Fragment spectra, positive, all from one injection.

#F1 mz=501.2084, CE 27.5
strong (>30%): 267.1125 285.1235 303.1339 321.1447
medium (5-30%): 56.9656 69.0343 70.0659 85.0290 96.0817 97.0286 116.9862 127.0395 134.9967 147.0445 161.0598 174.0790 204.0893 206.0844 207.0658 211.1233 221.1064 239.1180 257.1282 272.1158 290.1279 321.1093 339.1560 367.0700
By mass alone: 127.0395 C6H7O3+, 97.0286 C5H5O2+, 85.0290 C4H5O2+.

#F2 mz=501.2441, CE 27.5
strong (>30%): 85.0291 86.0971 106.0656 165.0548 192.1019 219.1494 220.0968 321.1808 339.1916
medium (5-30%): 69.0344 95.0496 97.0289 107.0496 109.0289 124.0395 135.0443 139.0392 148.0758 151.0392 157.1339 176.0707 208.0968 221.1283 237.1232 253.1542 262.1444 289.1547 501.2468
Mass differences fit C6H10O5 to 339.1916, C6H12O6 to 321.1808. Tentative formulas, best first: C23H37N2O10+ (score 0.59, explains 89%). Assuming C23H37N2O10+: fragments: 339.1916 C17H27N2O5+, 321.1808 C17H25N2O4+, 289.1547 C16H21N2O3+, 262.1444 C15H20NO3+, 237.1232 C12H17N2O3+, 221.1283 C12H17N2O2+, 220.0968 C12H14NO3+, 219.1494 C13H19N2O+, 208.0968 C11H14NO3+, 192.1019 C11H14NO2+, 176.0707 C10H10NO2+, 165.0548 C9H9O3+, 157.1339 C8H17N2O+, 151.0392 C8H7O3+, 148.0758 C9H10NO+, 139.0392 C7H7O3+, 135.0443 C8H7O2+, 124.0395 C6H6NO2+, 109.0289 C6H5O2+, 107.0496 C7H7O+, 106.0656 C7H8N+, 97.0289 C5H5O2+, 95.0496 C6H7O+, 86.0971 C5H12N+, 85.0291 C4H5O2+, 69.0344 C4H5O+.

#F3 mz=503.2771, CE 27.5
strong (>30%): 98.9847 [H4O4P+] 123.0806 [C8H11O+] 179.1431 [C12H19O+] 331.2629 405.2998 [C25H41O4+ (H3PO4 lost)]
medium (5-30%): 55.0551 [C4H7+] 67.0550 [C5H7+] 69.0707 [C5H9+] 79.0549 [C6H7+] 81.0706 [C6H9+] 91.0546 [C7H7+] 93.0704 [C7H9+] 95.0861 [C7H11+] 105.0703 [C8H9+] 107.0859 [C8H11+] 109.0652 [C7H9O+] 109.1015 [C8H13+] 119.0857 [C9H11+] 121.1012 [C9H13+] 133.1012 [C10H13+] 135.0804 [C9H11O+] 145.1012 [C11H13+] 173.0210 [C3H10O6P+] 175.1486 [C13H19+] 205.1587 [C14H21O+] 303.2679 349.2732 503.2751 [precursor]
Best ion formula, uncertain: C25H44O8P+. Estimated probability 0.56.

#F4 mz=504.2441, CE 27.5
strong (>30%): 86.0971 [C5H12N+] 144.1020 [C7H14NO2+] 187.1442 272.1612 310.1650 [C16H24NO5+] 342.1912 [C17H28NO6+] 504.2444 [precursor]
medium (5-30%): 57.0707 [C4H9+] 69.0343 [C4H5O+] 74.0608 [C3H8NO+] 74.0972 [C4H12N+] 85.0291 [C4H5O2+] 95.0498 [C6H7O+] 97.0289 [C5H5O2+] 101.0715 107.0496 [C7H7O+] 123.0441 [C7H7O2+] 124.0395 [C6H6NO2+] 143.1179 165.0547 [C9H9O3+] 171.1129 180.1021 [C10H14NO2+] 215.1390 282.1703 [C15H24NO4+] 292.1540 324.1801 357.2490 472.2178 [C22H34NO10+ (CH4O lost)]
Best ion formula, uncertain: C23H38NO11+. Estimated probability 0.57.

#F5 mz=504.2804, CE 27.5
strong (>30%): 214.1802 [C12H24NO2+]
medium (5-30%): 71.0863 [C5H11+] 116.1074 [C6H14NO+] 196.1697 [C12H22NO+] 244.1545 [C12H22NO4+] 342.2275 [C18H32NO5+] 376.2329 [C18H34NO7+]
weak (<5%): 55.0551 69.0342 83.0499 85.0291 [C4H5O2+] 86.0607 [C4H8NO+] 96.0813 97.0289 97.0653 98.0970 99.0810 101.0602 111.0445 129.0548 147.0653 154.1590 166.1593 226.1439 504.2781 [precursor]
Best ion formula, uncertain: C24H42NO10+. Estimated probability 0.75.

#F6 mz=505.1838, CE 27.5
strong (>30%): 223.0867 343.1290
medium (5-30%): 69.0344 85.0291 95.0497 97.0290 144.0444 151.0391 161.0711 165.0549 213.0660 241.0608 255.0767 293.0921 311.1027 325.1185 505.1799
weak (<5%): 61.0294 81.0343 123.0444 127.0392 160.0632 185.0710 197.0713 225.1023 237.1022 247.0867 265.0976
By mass alone: 151.0391 C8H7O3+, 144.0444 C9H6NO+, 97.0290 C5H5O2+, 95.0497 C6H7O+.

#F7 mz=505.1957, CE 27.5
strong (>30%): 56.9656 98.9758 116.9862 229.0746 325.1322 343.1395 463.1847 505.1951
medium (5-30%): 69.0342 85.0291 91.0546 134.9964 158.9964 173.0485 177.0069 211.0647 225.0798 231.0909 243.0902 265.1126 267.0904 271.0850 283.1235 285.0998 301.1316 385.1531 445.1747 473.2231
Reads as calcium adduct ion (CaC16H38N4O9Cl+). Estimated probability 0.57.

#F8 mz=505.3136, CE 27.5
strong (>30%): 505.3137 [precursor]
weak (<5%): 67.0551 [C5H7+] 81.0705 [C6H9+] 93.0706 [C7H9+] 121.1019 [C9H13+] 333.2029 351.1996
Best ion formula, uncertain: C27H46NaO7+. Estimated probability 0.51.

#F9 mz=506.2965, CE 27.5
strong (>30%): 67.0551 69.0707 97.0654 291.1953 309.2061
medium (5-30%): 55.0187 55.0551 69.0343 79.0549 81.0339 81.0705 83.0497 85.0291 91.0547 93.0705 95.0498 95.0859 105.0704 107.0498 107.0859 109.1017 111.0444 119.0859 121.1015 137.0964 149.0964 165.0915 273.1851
By mass alone: 165.0915 C10H13O2+, 149.0964 C10H13O+, 137.0964 C9H13O+, 121.1015 C9H13+, 119.0859 C9H11+, 111.0444 C6H7O2+, 109.1017 C8H13+, 107.0859 C8H11+, 107.0498 C7H7O+, 105.0704 C8H9+, 97.0654 C6H9O+, 95.0859 C7H11+, 95.0498 C6H7O+, 93.0705 C7H9+, 91.0547 C7H7+, 85.0291 C4H5O2+, 83.0497 C5H7O+, 81.0705 C6H9+, 81.0339 C5H5O+, 79.0549 C6H7+. Tentative formulas, best first: C24H44NO10+ (score 0.40, explains 71%). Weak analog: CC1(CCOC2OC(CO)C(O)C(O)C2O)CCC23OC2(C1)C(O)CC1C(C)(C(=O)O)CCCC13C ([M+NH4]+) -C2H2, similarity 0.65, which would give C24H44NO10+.

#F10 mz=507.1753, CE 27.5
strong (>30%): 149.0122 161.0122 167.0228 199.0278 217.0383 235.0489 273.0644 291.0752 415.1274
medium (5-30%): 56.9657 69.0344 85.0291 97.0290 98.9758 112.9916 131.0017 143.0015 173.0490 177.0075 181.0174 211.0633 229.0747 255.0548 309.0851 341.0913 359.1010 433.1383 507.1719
By mass alone: 97.0290 C5H5O2+.

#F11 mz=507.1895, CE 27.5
strong (>30%): 69.0343 [C4H5O+] 85.0291 [C4H5O2+] 191.1431 [C13H19O+] 327.1256 345.1367 [C16H25O6S+]
medium (5-30%): 69.0708 [C5H9+] 70.0658 81.0340 [C5H5O+] 81.0708 [C6H9+] 86.0972 93.0704 [C7H9+] 95.0859 [C7H11+] 97.0290 [C5H5O2+] 98.9757 [H3O4S+] 107.0495 [C7H7O+] 107.0860 [C8H11+] 116.9861 121.1015 [C9H13+] 127.0390 [C6H7O3+] 135.0806 [C9H11O+] 145.0497 [C6H9O4+] 149.0963 [C10H13O+] 167.1066 [C10H15O2+] 173.1326 [C13H17+] 177.0077 205.0162 [C7H9O5S+] 209.1537 [C13H21O2+] 237.0282
Best ion formula, uncertain: C22H35O11S+. Estimated probability 0.57.

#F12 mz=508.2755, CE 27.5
strong (>30%): 81.0342 [C5H5O+] 193.1226 [C12H17O2+] 211.1329 [C12H19O3+] 229.1431 [C12H21O4+] 285.1697 [C15H25O5+]
medium (5-30%): 55.0550 [C4H7+] 57.0343 [C3H5O+] 67.0551 [C5H7+] 70.0657 79.0549 [C6H7+] 81.0704 [C6H9+] 82.0659 83.0495 [C5H7O+] 83.0859 [C6H11+] 85.0290 [C4H5O2+] 86.0969 91.0546 [C7H7+] 93.0702 [C7H9+] 95.0495 [C6H7O+] 100.0763 105.0702 [C8H9+] 109.1013 [C8H13+] 119.0856 [C9H11+] 175.1120 [C12H15O+] 267.1589 [C15H23O4+] 328.2121 [C17H30NO5+] 346.2230 [C17H32NO6+] 508.2725 [precursor]
Best ion formula, uncertain: C23H42NO11+. Estimated probability 0.63.

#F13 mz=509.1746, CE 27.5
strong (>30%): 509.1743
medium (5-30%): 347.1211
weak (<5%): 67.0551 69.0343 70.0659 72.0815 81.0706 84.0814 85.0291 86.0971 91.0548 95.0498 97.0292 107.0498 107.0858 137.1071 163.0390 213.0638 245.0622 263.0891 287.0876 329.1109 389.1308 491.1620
By mass alone: 107.0858 C8H11+, 107.0498 C7H7O+, 95.0498 C6H7O+, 91.0548 C7H7+, 86.0971 C5H12N+, 84.0814 C5H10N+.

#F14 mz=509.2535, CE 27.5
strong (>30%): 339.1225 [C20H19O5+] 491.2427 [C30H35O6+ (H2O lost)]
medium (5-30%): 69.0707 [C5H9+] 81.0703 [C6H9+] 95.0860 [C7H11+] 109.1018 [C8H13+] 121.1015 [C9H13+] 129.0699 [C10H9+] 143.0857 [C11H11+] 151.0388 [C8H7O3+] 156.0933 157.1015 [C12H13+] 207.0291 [C10H7O5+] 337.1065 365.1386 [C22H21O5+] 379.1541 [C23H23O5+] 391.1528 393.1696 [C24H25O5+] 405.1701 [C25H25O5+] 407.1852 [C25H27O5+] 421.2033 447.2162 461.2311 473.2319
weak (<5%): 67.0549 [C5H7+] 169.1013 [C13H13+] 349.1068 351.1223
C30H37O7+; most likely C30H36O7 as [M+H]+. No structure assigned. Estimated probability 0.84.

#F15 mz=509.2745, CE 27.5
strong (>30%): 55.0551 [C4H7+] 67.0551 [C5H7+] 79.0549 [C6H7+] 81.0342 [C5H5O+] 81.0705 [C6H9+] 83.0862 [C6H11+] 85.0290 [C4H5O2+] 91.0548 [C7H7+] 93.0704 [C7H9+] 95.0496 [C6H7O+] 105.0703 [C8H9+] 119.0859 [C9H11+] 133.1012 [C10H13+] 193.1225 [C12H17O2+] 211.1329 [C12H19O3+] 509.2752 [precursor]
medium (5-30%): 83.0498 [C5H7O+] 95.0861 [C7H11+] 99.0082 [C4H3O3+] 107.0496 [C7H7O+] 107.0859 [C8H11+] 109.1016 [C8H13+] 111.0807 [C7H11O+] 131.0856 [C10H11+] 151.1118 [C10H15O+] 161.0961 [C11H13O+] 175.1119 [C12H15O+] 225.1121 [C12H17O4+]
Best ion formula, uncertain: C27H41O9+. Estimated probability 0.79.

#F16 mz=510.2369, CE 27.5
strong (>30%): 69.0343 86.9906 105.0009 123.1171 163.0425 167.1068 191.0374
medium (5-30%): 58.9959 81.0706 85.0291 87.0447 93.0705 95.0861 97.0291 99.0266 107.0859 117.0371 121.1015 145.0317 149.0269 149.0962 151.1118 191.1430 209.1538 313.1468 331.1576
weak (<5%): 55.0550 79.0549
By mass alone: 151.1118 C10H15O+, 149.0962 C10H13O+, 123.1171 C9H15+, 121.1015 C9H13+, 107.0859 C8H11+, 97.0291 C5H5O2+, 95.0861 C7H11+, 93.0705 C7H9+, 87.0447 C4H7O2+, 81.0706 C6H9+. Tentative formulas, best first: C22H40NO10S+ (score 0.28, explains 85%).

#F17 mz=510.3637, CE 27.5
strong (>30%): 57.0708 [C4H9+] 67.0551 [C5H7+] 71.0863 [C5H11+] 81.0706 [C6H9+] 83.0862 [C6H11+] 85.1019 [C6H13+] 95.0861 [C7H11+] 239.2369 [C16H31O+] 313.2734 383.2792 [C22H39O5+] 401.2898 [C22H41O6+]
medium (5-30%): 55.0551 [C4H7+] 57.0343 [C3H5O+] 69.0343 [C4H5O+] 69.0707 [C5H9+] 81.0343 [C5H5O+] 85.0291 [C4H5O2+] 97.0289 [C5H5O2+] 97.1018 [C7H13+] 109.0286 [C6H5O2+] 109.1016 [C8H13+] 123.1173 [C9H15+] 127.0392 [C6H7O3+] 145.0497 [C6H9O4+] 156.1382 [C9H18NO+] 170.1542 [C10H20NO+] 184.1698 [C11H22NO+] 257.2479 [C16H33O2+]
Tentatively CCCCCCCCCCCCCCCC(=O)OCC1OC(OCC(O)CO)C(O)C(O)C1O or a related isomer (C25H48O9, [M+NH4]+). Estimated probability 0.51.
Chance of each structure for C25H48O9 [M+NH4]+: CCCCCCCCCCCCCCCC(=O)OCC1OC(OCC(O)CO)C(O)C(O)C1O, p=23%; other, p=77%

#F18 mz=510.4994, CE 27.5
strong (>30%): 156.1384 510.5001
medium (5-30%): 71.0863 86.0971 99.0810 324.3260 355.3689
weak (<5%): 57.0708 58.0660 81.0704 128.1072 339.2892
By mass alone: 156.1384 C9H18NO+, 99.0810 C6H11O+, 86.0971 C5H12N+. Tentative formulas, best first: C31H64N3O2+ (score 0.44, explains 79%).

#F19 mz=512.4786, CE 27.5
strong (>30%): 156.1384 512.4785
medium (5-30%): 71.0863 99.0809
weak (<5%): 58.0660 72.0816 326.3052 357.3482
Tentative formulas, best first: C30H62N3O3+ (score 0.60, explains 68%). Top candidate: [M+H]+ of C30H61N3O3. Assuming C30H62N3O3+: assigned ions: 326.3052 C20H40NO2+, 156.1384 C9H18NO+, 99.0809 C6H11O+, 72.0816 C4H10N+, 71.0863 C5H11+.

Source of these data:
Species named by the depositors: Hydrangea macrophylla
Instrument: Q Exactive
Title: Reference metabolome of Hydrangea macrophylla, several tissues, redundant spectra removed
